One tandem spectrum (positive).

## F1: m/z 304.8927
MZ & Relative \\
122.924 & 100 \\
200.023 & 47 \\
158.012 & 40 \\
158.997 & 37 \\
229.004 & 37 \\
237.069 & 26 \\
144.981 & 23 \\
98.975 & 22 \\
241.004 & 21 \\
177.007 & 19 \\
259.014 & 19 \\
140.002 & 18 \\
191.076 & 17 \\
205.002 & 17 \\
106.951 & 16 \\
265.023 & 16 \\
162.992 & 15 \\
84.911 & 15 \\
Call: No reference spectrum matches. Formula: undetermined. Elutes at 15 s.

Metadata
Organism: Mus musculus
Acquired on: Q Exactive
Strain: C57BL/6N
Material: feces
Method: C18 UHPLC, Q Exactive, positive mode
Data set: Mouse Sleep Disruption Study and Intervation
